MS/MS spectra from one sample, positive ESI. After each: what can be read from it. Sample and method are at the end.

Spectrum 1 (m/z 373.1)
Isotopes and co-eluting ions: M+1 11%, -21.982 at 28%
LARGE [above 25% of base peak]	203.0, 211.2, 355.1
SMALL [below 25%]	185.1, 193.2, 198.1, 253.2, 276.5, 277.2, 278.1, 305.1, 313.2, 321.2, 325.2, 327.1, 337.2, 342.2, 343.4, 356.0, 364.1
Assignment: Ion formula probably C15H26NaO9+. The call may need more than this one scan. It comes off at 592 s. Energy setting: 35.

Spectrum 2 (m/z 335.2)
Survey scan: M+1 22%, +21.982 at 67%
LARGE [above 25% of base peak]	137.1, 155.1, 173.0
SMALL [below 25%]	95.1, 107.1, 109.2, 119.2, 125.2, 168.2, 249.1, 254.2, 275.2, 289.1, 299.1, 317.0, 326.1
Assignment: Ion formula probably C16H23N4O4+. The call may need more than this one scan. It comes off at 1026 s. Energy setting: 35.
Candidates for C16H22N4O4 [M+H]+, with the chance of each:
  O=C(O)C1CCCN1C(=O)C1CCCN1C(=O)CCc1cnc[nH]1 (in silico): 12%
  none of these: 88%

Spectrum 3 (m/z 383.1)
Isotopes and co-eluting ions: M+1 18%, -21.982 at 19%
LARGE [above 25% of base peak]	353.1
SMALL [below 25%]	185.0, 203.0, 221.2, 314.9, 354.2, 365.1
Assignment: Ion formula probably C16H24NaO9+. The call may need more than this one scan. It comes off at 1045 s. Energy setting: 35.

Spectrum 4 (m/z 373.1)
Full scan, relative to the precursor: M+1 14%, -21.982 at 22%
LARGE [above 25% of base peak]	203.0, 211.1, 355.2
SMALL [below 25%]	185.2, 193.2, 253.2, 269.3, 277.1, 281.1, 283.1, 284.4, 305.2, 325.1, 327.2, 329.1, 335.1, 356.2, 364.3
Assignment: Ion formula probably C15H26NaO9+. The call may need more than this one scan. It comes off at 600 s. Energy setting: 35.

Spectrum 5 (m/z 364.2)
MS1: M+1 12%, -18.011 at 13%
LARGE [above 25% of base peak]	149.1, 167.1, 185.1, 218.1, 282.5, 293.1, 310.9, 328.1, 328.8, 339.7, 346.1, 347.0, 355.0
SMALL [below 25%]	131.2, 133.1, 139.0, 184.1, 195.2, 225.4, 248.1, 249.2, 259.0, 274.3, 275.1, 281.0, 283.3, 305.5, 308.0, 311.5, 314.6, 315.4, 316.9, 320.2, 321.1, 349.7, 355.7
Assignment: Ion formula probably C15H26NO9+. The call may need more than this one scan. It comes off at 920 s. Energy setting: 35.

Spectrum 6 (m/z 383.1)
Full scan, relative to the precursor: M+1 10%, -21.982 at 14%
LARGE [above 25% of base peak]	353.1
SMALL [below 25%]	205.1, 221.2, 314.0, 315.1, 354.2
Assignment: Ion formula probably C16H24NaO9+. The call may need more than this one scan. It comes off at 1050 s. Energy setting: 35.

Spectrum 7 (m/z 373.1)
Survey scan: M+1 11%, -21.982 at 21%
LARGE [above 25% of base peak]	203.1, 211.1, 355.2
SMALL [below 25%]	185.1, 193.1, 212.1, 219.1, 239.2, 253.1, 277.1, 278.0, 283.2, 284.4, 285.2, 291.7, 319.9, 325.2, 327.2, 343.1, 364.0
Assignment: Ion formula probably C15H26NaO9+. The call may need more than this one scan. It comes off at 527 s. Energy setting: 35.

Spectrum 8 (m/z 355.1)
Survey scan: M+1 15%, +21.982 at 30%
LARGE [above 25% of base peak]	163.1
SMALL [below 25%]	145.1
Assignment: Ion formula probably C16H19O9+. The call may need more than this one scan. It comes off at 1223 s. Energy setting: 35.
Candidates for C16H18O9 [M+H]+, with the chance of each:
  Chlorogenic Acid, O=C(C=Cc1ccc(O)c(O)c1)OC1CC(O)(C(=O)O)CC(O)C1O: 29%
  Cryptochlorogenic acid, O=C(C=Cc1ccc(O)c(O)c1)OC1C(O)CC(O)(C(=O)O)CC1O: 7%
  1-Caffeoylquinic acid, O=C(C=Cc1ccc(O)c(O)c1)OC1(C(=O)O)CC(O)C(O)C(O)C1: 5%
  none of these: 59%

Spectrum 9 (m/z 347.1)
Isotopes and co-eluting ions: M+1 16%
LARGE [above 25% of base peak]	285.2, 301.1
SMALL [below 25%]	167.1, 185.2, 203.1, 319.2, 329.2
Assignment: Ion formula C13H24NaO9+; adduct and structure open. This scan alone may not settle the call. It comes off at 1178 s. Energy setting: 35.

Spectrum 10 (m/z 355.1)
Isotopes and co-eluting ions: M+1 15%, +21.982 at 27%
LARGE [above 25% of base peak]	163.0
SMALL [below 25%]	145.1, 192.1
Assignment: Ion formula probably C16H19O9+. The call may need more than this one scan. It comes off at 1219 s. Energy setting: 35.

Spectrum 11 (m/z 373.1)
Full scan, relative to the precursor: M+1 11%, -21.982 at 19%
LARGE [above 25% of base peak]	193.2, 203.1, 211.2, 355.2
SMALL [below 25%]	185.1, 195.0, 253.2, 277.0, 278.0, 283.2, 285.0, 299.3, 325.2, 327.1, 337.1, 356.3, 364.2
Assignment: Ion formula probably C15H26NaO9+. The call may need more than this one scan. It comes off at 523 s. Energy setting: 35.

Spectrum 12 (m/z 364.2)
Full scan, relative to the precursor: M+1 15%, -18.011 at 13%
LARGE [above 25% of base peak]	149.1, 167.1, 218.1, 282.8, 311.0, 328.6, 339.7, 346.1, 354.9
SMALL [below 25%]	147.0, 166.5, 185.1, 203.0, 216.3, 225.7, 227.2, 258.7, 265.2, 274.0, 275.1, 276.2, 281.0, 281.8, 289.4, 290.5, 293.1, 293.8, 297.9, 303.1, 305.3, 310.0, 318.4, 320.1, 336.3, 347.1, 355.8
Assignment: Ion formula probably C15H26NO9+. The call may need more than this one scan. It comes off at 916 s. Energy setting: 35.

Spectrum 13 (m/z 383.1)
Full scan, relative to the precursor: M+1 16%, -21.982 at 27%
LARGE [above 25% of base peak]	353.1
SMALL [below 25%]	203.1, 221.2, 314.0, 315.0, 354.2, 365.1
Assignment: Ion formula probably C16H24NaO9+. The call may need more than this one scan. It comes off at 1047 s. Energy setting: 35.

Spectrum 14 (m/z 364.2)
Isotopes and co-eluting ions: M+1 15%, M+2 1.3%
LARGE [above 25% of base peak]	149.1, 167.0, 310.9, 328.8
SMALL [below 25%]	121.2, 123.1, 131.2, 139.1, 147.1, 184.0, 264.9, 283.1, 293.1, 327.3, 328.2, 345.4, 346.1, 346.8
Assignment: Ion formula probably C15H26NO9+. The call may need more than this one scan. It comes off at 868 s. Energy setting: 35.

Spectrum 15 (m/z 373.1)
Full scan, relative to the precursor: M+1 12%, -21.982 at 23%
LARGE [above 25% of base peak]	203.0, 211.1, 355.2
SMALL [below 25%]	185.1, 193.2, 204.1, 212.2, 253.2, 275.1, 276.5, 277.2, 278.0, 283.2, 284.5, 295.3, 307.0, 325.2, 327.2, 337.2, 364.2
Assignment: Ion formula probably C15H26NaO9+. The call may need more than this one scan. It comes off at 530 s. Energy setting: 35.

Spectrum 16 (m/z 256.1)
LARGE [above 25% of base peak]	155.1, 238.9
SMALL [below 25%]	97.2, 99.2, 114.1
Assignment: Ion formula probably C9H22NO7+. The call may need more than this one scan. The spectrum may be mixed. It comes off at 591 s. Energy setting: 35.

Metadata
Source given for the study: Eucommia ulmoides
Instrument: LTQ-FT (Thermo Fisher Scientific)
Sample: tissue: leaf; organism: Eucommia ulmoides; isolate: KDRI2022_SE33_EU0001
Data set: Eucommia ulmoides leaf metabolite analysis
Repository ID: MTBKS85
